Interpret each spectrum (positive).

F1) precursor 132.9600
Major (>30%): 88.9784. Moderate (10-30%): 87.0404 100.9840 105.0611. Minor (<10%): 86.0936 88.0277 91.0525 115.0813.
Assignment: Likely inorganic or metal-containing ion. A better scan would help confirm this. Retention 8.3 min.

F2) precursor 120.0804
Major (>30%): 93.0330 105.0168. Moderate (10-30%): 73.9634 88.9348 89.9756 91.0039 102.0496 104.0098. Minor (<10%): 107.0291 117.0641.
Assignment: Best ion formula, uncertain: C8H10N+. A better scan would help confirm this. Some main peaks are unassigned, so the spectrum may be mixed. Retention 8.3 min.

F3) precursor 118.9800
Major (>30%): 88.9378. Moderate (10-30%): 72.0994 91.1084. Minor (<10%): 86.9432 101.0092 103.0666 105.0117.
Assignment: Likely inorganic or metal-containing ion. A better scan would help confirm this. Retention 8.3 min.

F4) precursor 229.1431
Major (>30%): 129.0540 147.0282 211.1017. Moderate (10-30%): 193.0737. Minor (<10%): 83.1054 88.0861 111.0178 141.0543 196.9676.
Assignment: Best ion formula, uncertain: C12H21O4+. A better scan would help confirm this. Some main peaks are unassigned, so the spectrum may be mixed. Retention 8.4 min.

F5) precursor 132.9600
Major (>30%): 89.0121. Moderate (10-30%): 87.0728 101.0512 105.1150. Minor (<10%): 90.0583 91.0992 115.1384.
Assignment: Likely inorganic or metal-containing ion. A better scan would help confirm this. Retention 8.4 min.

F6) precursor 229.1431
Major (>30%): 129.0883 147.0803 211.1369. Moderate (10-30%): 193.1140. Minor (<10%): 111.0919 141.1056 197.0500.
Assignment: C12H21O4+; most likely C12H20O4 as [M+H]+. No structure assigned. Some main peaks are unassigned, so the spectrum may be mixed. Retention 8.4 min.

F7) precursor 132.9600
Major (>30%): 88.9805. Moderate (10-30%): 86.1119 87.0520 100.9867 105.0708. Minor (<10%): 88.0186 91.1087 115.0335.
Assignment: Likely inorganic or metal-containing ion. A better scan would help confirm this. Retention 8.4 min.

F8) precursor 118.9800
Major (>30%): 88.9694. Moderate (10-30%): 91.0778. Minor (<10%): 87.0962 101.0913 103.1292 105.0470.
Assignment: Likely inorganic or metal-containing ion. A better scan would help confirm this. Retention 8.4 min.

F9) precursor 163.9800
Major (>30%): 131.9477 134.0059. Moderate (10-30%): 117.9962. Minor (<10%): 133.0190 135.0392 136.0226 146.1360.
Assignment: Reads as iron adduct ion (FeC6H6NO+). A better scan would help confirm this. Retention 8.4 min.

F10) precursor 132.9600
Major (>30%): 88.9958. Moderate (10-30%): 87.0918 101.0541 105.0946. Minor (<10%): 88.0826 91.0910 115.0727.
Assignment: Likely inorganic or metal-containing ion. A better scan would help confirm this. Retention 8.4 min.

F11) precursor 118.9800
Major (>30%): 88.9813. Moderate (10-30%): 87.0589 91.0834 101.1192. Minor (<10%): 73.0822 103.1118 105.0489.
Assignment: Likely inorganic or metal-containing ion. A better scan would help confirm this. Retention 8.4 min.

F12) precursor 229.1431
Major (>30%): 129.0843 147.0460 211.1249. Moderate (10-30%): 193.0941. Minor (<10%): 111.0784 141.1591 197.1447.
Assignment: Best ion formula, uncertain: C12H21O4+. A better scan would help confirm this. Some main peaks are unassigned, so the spectrum may be mixed. Retention 8.4 min.

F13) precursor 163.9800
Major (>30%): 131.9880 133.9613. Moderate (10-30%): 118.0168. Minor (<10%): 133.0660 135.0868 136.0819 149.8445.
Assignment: Likely inorganic or metal-containing ion. A better scan would help confirm this. Retention 8.4 min.

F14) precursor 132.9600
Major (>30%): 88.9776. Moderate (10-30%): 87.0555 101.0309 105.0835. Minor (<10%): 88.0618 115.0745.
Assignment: Likely inorganic or metal-containing ion. A better scan would help confirm this. Retention 8.4 min.

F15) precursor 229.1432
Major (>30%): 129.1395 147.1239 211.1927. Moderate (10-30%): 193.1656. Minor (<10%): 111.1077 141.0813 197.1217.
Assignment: Best ion formula, uncertain: C12H21O4+. A better scan would help confirm this. Some main peaks are unassigned, so the spectrum may be mixed. Retention 8.4 min.

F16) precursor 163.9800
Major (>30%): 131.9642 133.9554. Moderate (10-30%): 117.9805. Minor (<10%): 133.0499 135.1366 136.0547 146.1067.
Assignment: Likely inorganic or metal-containing ion. A better scan would help confirm this. Retention 8.4 min.

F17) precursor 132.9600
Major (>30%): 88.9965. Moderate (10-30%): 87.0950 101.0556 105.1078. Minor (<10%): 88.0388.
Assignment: Likely inorganic or metal-containing ion. A better scan would help confirm this. Retention 8.4 min.

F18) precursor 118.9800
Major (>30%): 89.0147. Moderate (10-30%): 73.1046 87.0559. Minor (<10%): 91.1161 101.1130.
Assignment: Likely inorganic or metal-containing ion. A better scan would help confirm this. Retention 8.4 min.

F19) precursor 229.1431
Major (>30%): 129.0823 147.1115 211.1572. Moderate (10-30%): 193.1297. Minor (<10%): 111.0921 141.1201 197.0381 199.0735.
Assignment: Best ion formula, uncertain: C12H21O4+. A better scan would help confirm this. Some main peaks are unassigned, so the spectrum may be mixed. Retention 8.4 min.

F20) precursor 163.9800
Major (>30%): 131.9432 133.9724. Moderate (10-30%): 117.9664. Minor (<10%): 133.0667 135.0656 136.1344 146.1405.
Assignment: Likely inorganic or metal-containing ion. A better scan would help confirm this. Retention 8.4 min.

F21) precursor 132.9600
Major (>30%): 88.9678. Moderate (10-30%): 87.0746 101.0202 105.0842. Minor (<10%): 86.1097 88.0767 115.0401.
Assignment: Likely inorganic or metal-containing ion. A better scan would help confirm this. Retention 8.4 min.

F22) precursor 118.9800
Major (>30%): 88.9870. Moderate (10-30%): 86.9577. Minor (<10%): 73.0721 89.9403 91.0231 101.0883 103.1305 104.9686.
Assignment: Likely inorganic or metal-containing ion. A better scan would help confirm this. Retention 8.4 min.

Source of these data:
Organism or sample type: Homo sapiens
Instrument: LTQ Orbitrap Velos (Thermo Scientific)
Material: maternal plasma
Title: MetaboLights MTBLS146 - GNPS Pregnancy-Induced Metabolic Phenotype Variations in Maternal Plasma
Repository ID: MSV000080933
